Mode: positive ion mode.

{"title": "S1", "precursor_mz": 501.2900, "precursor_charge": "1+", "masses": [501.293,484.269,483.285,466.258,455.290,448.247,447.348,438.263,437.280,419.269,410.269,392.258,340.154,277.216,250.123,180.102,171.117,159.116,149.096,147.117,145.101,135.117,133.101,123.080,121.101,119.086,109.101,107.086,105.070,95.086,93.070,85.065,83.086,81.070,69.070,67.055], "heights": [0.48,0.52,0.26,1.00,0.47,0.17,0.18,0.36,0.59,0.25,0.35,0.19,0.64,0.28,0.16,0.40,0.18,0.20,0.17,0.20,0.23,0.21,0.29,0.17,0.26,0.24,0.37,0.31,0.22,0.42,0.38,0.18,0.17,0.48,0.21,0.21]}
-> Low-mass fragments fit 171.117 C13H15+, 159.116 C12H15+, 147.117 C11H15+, 145.101 C11H13+, 135.117 C10H15+, 133.101 C10H13+, 119.086 C9H11+, 109.101 C8H13+, 107.086 C8H11+, 105.070 C8H9+, 95.086 C7H11+, 93.070 C7H9+, 83.086 C6H11+, 81.070 C6H9+, 69.070 C5H9+, 67.055 C5H7+. Retention 247 s.

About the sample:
Species: Homo sapiens
Instrument: Q Exactive
Preparation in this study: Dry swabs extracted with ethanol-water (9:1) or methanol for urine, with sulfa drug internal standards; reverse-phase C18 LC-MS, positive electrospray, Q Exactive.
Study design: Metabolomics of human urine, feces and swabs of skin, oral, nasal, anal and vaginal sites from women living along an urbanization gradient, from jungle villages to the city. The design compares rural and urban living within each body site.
Sample: clinical group: healthy; extract: ethanol-water (9:1); material: feces; method: C18 positive ESI, Q Exactive
Dataset: Amerindians UrbanizationGradient
MassIVE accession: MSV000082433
